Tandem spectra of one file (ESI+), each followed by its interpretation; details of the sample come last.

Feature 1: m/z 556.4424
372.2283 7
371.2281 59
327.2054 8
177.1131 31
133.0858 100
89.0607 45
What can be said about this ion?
[M+NH4]+ of C28H58O9; probably Octaethylene glycol monododecyl ether, CCCCCCCCCCCCOCCOCCOCCOCCOCCOCCOCCOCCO or a near isomer. (p = 0.75). Retention 465 s.
Chance of each structure for C28H58O9 [M+NH4]+: Octaethylene glycol monododecyl ether, CCCCCCCCCCCCOCCOCCOCCOCCOCCOCCOCCOCCO: 75%; not listed: 25%

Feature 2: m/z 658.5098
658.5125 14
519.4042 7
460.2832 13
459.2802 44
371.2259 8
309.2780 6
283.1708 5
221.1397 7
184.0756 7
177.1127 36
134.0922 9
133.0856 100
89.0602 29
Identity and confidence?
Fragments: 459.2802 C20H43O11+, 177.1127 C8H17O4+. Ion C33H72NO11+, likely [M+NH4]+ of C33H68O11; structure open. Retention 486 s.

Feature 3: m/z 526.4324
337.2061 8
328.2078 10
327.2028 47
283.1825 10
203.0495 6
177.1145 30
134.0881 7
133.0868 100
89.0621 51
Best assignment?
Ion C27H60NO8+, likely [M+NH4]+ of C27H56O8; structure open. This scan alone may not settle the call. (p = 0.86). Retention 489 s.
Chance of each structure for C27H56O8 [M+NH4]+: CCCCCCCCCCCCCOCCOCCOCCOCCOCCOCCOCCO: 16%; CCCCCCCCCCCC(C)OCCOCCOCCOCCOCCOCCOCCO (in silico): 5%; not listed: 79%

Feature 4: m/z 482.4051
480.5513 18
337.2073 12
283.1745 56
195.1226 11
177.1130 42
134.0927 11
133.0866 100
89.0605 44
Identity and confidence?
Ion C25H56NO7+, likely [M+NH4]+ of C25H52O7; structure open. (p = 0.86). Retention 489 s.
Chance of each structure for C25H52O7 [M+NH4]+: CCCCCCCCCCCCCOCCOCCOCCOCCOCCOCCO: 24%; CCCCCCCCCCCC(C)OCCOCCOCCOCCOCCOCCO (in silico): 8%; not listed: 68%

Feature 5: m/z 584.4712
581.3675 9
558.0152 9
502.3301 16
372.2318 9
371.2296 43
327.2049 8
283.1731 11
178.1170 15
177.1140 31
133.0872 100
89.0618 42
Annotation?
[M+NH4]+ of C30H62O9; a weak lead is CCCCCCCCCCCCCCOCCOCCOCCOCCOCCOCCOCCOCCO or something close to it. This scan alone may not settle the call. (p = 0.62). Retention 509 s.
Chance of each structure for C30H62O9 [M+NH4]+: CCCCCCCCCCCCCCOCCOCCOCCOCCOCCOCCOCCOCCO: 62%; not listed: 38%

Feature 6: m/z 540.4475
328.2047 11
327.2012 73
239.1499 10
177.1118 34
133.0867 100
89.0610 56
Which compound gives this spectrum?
[M+NH4]+ of C28H58O8; a weak lead is CCCCCCCCCCCCCCOCCOCCOCCOCCOCCOCCOCCO or something close to it. Likely class: Organooxygen compounds. (p = 0.60). Retention 511 s.
Chance of each structure for C28H58O8 [M+NH4]+: CCCCCCCCCCCCCCOCCOCCOCCOCCOCCOCCOCCO: 60%; not listed: 40%

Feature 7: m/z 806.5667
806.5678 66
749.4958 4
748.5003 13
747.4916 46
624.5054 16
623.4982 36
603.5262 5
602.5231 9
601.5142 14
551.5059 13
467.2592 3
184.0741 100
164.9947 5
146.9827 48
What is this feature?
Best ion formula, uncertain: C44H82NNaO8P+. (p = 0.74). Retention 532 s.

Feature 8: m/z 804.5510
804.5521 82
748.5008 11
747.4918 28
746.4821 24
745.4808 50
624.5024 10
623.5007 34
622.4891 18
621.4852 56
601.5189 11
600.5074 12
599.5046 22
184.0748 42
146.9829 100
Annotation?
Assigned ions: 745.4808 C41H71NaO8P+, 146.9829 C2H5NaO4P+. Tentatively the lipid PC 36:4 (C44H80NO8P, [M+Na]+). (p = 0.60). Retention 565 s.

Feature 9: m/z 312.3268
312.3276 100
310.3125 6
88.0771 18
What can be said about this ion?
Ion C20H42NO+, likely [M+H]+ of C20H41NO; structure open. (p = 0.82). Retention 566 s.
Chance of each structure for C20H41NO [M+H]+: 4-hexadecylmorpholine, CCCCCCCCCCCCCCCCN1CCOCC1: 34%; not listed: 66%

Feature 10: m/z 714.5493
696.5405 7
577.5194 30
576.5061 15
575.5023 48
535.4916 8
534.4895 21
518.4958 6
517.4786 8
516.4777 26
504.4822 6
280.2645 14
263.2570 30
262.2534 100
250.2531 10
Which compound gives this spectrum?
Assigned ions: 577.5194 C37H69O4+, 534.4895 C34H64NO3+, 262.2534 C18H32N+. Tentatively the lipid HexCer 34:2;O3 (C40H75NO9, [M+H]+). (p = 0.53). Retention 597 s.

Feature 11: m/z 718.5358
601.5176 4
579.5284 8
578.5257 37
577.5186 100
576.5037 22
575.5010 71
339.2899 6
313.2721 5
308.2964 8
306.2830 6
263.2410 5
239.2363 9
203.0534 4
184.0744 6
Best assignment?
Ion formula C39H77NO8P+; adduct and structure open. This scan alone may not settle the call. (p = 0.96). Retention 604 s.

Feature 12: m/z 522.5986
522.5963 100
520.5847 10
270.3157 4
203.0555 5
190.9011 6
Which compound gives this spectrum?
Ion formula C36H76N+; adduct and structure open. Retention 653 s.

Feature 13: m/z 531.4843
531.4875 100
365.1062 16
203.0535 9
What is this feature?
Ion formula C32H64N2NaO2+; adduct and structure open. Another ion of the same compound would help confirm this. Retention 671 s.

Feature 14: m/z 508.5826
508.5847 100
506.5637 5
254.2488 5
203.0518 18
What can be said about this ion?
Best ion formula, uncertain: C35H74N+. This scan alone may not settle the call. Retention 674 s.

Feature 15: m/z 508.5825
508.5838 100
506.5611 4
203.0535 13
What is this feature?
Best ion formula, uncertain: C35H74N+. This scan alone may not settle the call. Retention 691 s.

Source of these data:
Source given for the study: food metagenome
Acquired on: maXis
Method: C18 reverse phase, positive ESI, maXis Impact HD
Extract: ethanol-water
Material: food
Dataset: GFOP - Food - Plate1-26;28
MassIVE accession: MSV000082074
